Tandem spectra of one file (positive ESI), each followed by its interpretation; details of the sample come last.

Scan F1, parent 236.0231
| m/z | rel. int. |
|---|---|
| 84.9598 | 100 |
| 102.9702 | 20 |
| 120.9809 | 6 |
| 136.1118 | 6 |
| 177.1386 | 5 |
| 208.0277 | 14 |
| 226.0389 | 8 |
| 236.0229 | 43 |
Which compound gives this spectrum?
Probably not a sample metabolite as such: calcium adduct ion, CaC9H10NO4+. Observed at 2.3 min.

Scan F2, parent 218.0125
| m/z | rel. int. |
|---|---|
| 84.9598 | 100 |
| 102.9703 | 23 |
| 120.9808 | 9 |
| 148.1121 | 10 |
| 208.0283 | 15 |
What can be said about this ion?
Likely inorganic or metal-containing ion. Observed at 2.3 min.

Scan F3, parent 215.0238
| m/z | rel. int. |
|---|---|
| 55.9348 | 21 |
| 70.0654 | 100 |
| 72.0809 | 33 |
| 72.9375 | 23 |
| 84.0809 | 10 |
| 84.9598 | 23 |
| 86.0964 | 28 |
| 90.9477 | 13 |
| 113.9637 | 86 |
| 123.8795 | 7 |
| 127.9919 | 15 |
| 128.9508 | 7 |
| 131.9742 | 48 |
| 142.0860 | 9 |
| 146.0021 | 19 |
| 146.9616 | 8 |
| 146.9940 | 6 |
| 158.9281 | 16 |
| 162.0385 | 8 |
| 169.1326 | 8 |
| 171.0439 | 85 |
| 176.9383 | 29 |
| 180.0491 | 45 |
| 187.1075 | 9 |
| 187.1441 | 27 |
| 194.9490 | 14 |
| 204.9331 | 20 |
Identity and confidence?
Probably not a sample metabolite as such: iron adduct ion, FeC7H13NO3+. Observed at 2.4 min.

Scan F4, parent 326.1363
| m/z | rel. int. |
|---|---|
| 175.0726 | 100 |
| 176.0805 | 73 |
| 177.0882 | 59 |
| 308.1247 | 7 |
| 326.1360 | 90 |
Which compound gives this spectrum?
Likely CN(Cc1cnc2nc(N)nc(N)c2n1)c1ccc(C(=O)O)cc1 (C15H15N7O2, [M+H]+). Observed at 2.4 min.
Possible structures for C15H15N7O2 [M+H]+ (probability): CN(Cc1cnc2nc(N)nc(N)c2n1)c1ccc(C(=O)O)cc1, p=0.74; none of these, p=0.26
Peaks: m/z 175.0726 C7H7N6+ (*Cc1cnc2nc(N)nc(N)c2n1); m/z 176.0805 C7H8N6+•; m/z 177.0882 C7H9N6+ (*Cc1cnc2nc(N)nc(N)c2n1); m/z 308.1247 C15H14N7O+ loss of H2O; m/z 326.1360 precursor

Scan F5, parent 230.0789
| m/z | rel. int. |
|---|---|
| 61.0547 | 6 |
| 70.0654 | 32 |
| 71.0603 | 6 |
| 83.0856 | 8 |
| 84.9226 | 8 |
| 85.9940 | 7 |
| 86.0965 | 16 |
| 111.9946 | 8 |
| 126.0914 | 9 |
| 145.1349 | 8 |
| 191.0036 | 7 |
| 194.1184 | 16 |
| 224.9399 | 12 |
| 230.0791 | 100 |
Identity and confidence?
Fragments with one fitting formula: 126.0914 C7H12NO+, 86.0965 C5H12N+, 83.0856 C6H11+, 71.0603 C3H7N2+, 70.0654 C4H8N+. Formula: undetermined. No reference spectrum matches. Observed at 2.6 min.

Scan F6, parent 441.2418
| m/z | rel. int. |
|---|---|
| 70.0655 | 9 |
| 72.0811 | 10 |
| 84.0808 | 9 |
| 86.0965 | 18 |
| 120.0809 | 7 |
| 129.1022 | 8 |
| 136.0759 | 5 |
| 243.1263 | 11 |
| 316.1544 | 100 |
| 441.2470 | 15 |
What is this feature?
Fragments with one fitting formula: 136.0759 C8H10NO+, 129.1022 C6H13N2O+, 120.0809 C8H10N+, 86.0965 C5H12N+, 84.0808 C5H10N+, 72.0811 C4H10N+, 70.0655 C4H8N+. Formula: undetermined. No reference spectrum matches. Observed at 2.6 min.

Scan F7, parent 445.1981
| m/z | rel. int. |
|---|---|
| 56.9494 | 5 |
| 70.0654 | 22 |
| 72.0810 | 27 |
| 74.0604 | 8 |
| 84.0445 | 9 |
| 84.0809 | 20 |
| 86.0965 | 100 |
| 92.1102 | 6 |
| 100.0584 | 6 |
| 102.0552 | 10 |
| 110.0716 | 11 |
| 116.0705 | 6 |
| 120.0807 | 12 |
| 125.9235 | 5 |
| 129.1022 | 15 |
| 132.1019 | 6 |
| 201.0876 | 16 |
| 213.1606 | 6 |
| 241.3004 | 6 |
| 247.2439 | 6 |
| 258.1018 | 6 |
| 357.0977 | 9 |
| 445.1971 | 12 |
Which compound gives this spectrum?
Fragments with one fitting formula: 132.1019 C6H14NO2+, 129.1022 C6H13N2O+, 120.0807 C8H10N+, 116.0705 C5H10NO2+, 110.0716 C5H8N3+, 102.0552 C4H8NO2+, 86.0965 C5H12N+, 84.0809 C5H10N+, 84.0445 C4H6NO+, 74.0604 C3H8NO+, 72.0810 C4H10N+, 70.0654 C4H8N+. Tentative formulas, best first: C24H25N6O3+ 0.22. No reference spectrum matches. Observed at 2.6 min.

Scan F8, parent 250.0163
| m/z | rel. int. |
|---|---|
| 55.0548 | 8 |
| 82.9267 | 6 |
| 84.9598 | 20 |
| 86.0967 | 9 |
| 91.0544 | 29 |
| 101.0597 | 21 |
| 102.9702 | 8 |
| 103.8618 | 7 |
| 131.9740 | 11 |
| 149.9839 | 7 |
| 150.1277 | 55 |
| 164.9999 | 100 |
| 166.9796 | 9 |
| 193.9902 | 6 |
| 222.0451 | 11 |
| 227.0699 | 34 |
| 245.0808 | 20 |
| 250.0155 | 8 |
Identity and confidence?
Fragments with one fitting formula: 91.0544 C7H7+. Formula: undetermined. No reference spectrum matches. Observed at 2.8 min.

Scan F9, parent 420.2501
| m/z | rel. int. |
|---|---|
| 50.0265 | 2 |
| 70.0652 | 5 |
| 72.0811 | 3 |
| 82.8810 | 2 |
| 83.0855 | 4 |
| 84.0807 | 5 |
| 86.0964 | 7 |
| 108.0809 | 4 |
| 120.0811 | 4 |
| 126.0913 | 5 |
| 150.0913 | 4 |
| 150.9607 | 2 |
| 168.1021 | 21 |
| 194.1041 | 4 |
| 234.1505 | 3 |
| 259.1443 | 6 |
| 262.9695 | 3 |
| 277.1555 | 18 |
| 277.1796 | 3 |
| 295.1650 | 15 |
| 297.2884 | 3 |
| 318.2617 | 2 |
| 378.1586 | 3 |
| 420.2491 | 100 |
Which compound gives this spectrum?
Fragments with one fitting formula: 150.0913 C9H12NO+, 126.0913 C7H12NO+, 120.0811 C8H10N+, 108.0809 C7H10N+, 86.0964 C5H12N+, 84.0807 C5H10N+, 83.0855 C6H11+, 72.0811 C4H10N+, 70.0652 C4H8N+. Formula: undetermined. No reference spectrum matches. Observed at 2.9 min.

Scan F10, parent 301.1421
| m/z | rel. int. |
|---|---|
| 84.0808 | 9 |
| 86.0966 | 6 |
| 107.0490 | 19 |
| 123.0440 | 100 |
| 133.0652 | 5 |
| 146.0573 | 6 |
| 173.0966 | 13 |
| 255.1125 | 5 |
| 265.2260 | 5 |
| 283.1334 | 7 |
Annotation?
Likely formula C18H20O4 ([M+H]+, ion C18H21O4+). Observed at 3.0 min.
Possible structures (probability): Oc1cccc(CC2COCC2Cc2cc(O)ccc2O)c1 as [M+H]+ (in silico), p=0.15; 6-Hydroxyenterodiol, OCC(Cc1cccc(O)c1)C(CO)Cc1cc(O)ccc1O as [M+H-H2O]+, p=0.04; none of these, p=0.81
Peaks: m/z 107.0490 C7H7O+ loss of C11H14O3; m/z 123.0440 C7H7O2+ loss of C11H14O2; m/z 133.0652 C9H9O+ loss of C9H12O3; m/z 173.0966 C12H13O+ loss of C6H8O3; m/z 283.1334 C18H19O3+ loss of H2O

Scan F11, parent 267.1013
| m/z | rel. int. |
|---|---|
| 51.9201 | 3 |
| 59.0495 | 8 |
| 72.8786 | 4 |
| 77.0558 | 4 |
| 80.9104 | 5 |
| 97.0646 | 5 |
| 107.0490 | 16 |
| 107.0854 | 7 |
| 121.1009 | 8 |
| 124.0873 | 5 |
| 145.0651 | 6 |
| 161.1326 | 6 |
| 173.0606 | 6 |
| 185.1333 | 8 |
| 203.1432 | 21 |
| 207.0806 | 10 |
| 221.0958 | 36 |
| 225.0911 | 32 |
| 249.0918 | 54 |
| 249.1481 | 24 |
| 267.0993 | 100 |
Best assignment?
Mass differences fit H2O to 249.0918, C2H2O to 225.0911, CH2O2 to 221.0958, C2H4O2 to 207.0806. Tentative formulas, best first: C17H15O3+ 0.96. Under C17H15O3+: fragment formulas: 249.0918 C17H13O2+, 225.0911 C15H13O2+, 221.0958 C16H13O+, 207.0806 C15H11O+, 173.0606 C11H9O2+, 145.0651 C10H9O+, 107.0490 C7H7O+, 97.0646 C6H9O+, 59.0495 C3H7O+. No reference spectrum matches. Observed at 3.1 min.

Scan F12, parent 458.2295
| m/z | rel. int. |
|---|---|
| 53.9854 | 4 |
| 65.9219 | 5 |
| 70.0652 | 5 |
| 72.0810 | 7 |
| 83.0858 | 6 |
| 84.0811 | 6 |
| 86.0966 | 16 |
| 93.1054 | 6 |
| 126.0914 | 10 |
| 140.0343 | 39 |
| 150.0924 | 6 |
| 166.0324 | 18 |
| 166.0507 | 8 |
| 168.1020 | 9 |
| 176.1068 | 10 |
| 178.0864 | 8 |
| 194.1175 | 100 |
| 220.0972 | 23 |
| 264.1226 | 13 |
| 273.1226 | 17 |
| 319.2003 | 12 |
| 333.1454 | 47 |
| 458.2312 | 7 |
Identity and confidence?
Ion formula probably C24H32N3O6+. Observed at 3.2 min.
Peaks: m/z 70.0652 C4H8N+; m/z 72.0810 C4H10N+; m/z 83.0858 C6H11+; m/z 84.0811 C5H10N+; m/z 86.0966 C5H12N+; m/z 126.0914 C7H12NO+; m/z 140.0343 C6H6NO3+; m/z 166.0507 C8H8NO3+; m/z 168.1020 C9H14NO2+; m/z 176.1068 C11H14NO+; m/z 178.0864 C10H12NO2+; m/z 194.1175 C11H16NO2+; m/z 220.0972 C12H14NO3+; m/z 264.1226 C14H18NO4+ loss of C10H14N2O2; m/z 273.1226 C15H17N2O3+ loss of C9H15NO3; m/z 319.2003 C18H27N2O3+ loss of C6H5NO3; m/z 333.1454 C17H21N2O5+ loss of C7H11NO; m/z 458.2312 precursor

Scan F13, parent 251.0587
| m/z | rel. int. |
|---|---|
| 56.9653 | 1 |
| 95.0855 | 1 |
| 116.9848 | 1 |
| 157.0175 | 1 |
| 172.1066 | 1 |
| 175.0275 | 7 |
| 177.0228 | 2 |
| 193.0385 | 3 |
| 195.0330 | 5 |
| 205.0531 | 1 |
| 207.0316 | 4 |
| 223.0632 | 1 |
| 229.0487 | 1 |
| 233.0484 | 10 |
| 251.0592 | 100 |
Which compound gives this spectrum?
Probably not a sample metabolite as such: calcium adduct ion, CaC12H14NONa+. Observed at 3.3 min.

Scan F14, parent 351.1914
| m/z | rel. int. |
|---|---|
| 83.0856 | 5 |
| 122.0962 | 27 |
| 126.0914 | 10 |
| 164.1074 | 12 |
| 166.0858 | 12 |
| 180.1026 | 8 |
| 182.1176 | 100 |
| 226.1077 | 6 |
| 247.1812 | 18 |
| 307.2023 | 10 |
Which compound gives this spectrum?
Ion formula probably C18H27N2O5+. Observed at 3.3 min.
Peaks: m/z 83.0856 C6H11+; m/z 122.0962 C8H12N+; m/z 126.0914 C7H12NO+; m/z 164.1074 C10H14NO+ loss of C8H13NO4; m/z 166.0858 C9H12NO2+ loss of C9H15NO3; m/z 180.1026 C10H14NO2+ loss of C8H13NO3; m/z 182.1176 C10H16NO2+ loss of C8H11NO3; m/z 226.1077 C11H16NO4+ loss of C7H11NO; m/z 247.1812 C15H23N2O+ loss of C3H4O4; m/z 307.2023 C17H27N2O3+ loss of CO2

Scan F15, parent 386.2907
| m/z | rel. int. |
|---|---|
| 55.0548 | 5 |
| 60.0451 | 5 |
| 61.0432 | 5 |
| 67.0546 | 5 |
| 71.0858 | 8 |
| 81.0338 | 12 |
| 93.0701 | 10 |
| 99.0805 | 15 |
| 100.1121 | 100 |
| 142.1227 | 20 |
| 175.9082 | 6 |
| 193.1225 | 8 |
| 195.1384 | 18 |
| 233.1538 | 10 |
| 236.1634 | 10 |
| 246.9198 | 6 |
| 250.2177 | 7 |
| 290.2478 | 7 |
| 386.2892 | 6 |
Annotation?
Ion formula probably C21H40NO5+. Observed at 3.3 min.
Peaks: m/z 55.0548 C4H7+; m/z 60.0451 C2H6NO+; m/z 67.0546 C5H7+; m/z 71.0858 C5H11+; m/z 81.0338 C5H5O+; m/z 93.0701 C7H9+; m/z 99.0805 C6H11O+; m/z 100.1121 C6H14N+; m/z 142.1227 C8H16NO+; m/z 193.1225 C12H17O2+ loss of C9H23NO3; m/z 195.1384 C12H19O2+ loss of C9H21NO3; m/z 290.2478 C19H32NO+ loss of C2H8O4; m/z 386.2892 precursor

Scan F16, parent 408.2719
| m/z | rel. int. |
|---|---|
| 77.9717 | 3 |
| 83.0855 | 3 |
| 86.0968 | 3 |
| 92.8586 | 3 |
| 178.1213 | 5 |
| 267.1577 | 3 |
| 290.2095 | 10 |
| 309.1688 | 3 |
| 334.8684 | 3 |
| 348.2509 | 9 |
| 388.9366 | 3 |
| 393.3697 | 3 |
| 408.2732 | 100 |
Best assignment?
Ion formula probably C21H39NNaO5+. Observed at 3.4 min.
Possible structures for C21H39NO5 [M+Na]+ (probability): diethyl 2-acetamido-2-dodecylpropanedioate, CCCCCCCCCCCCC(NC(C)=O)(C(=O)OCC)C(=O)OCC, p=0.12; ethyl 7-[4-acetyloxynonyl(formyl)amino]heptanoate, CCCCCC(CCCN(C=O)CCCCCCC(=O)OCC)OC(C)=O, p=0.03; none of these, p=0.85
Peaks: m/z 83.0855 C6H11+; m/z 86.0968 C5H12N+; m/z 267.1577 C13H24NaO4+ loss of C8H15NO; m/z 290.2095 C16H29NNaO2+ loss of C5H10O3; m/z 348.2509 C19H35NNaO3+ loss of C2H4O2; m/z 408.2732 precursor

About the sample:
Species: Homo sapiens
Acquired on: Q Exactive
Treatment: Rox diet
Clinical group: rheumatoid arthritis
Material: feces
Time: 14 days after diet start
Project: Pilot Data - Human Rheumatoid arthritis
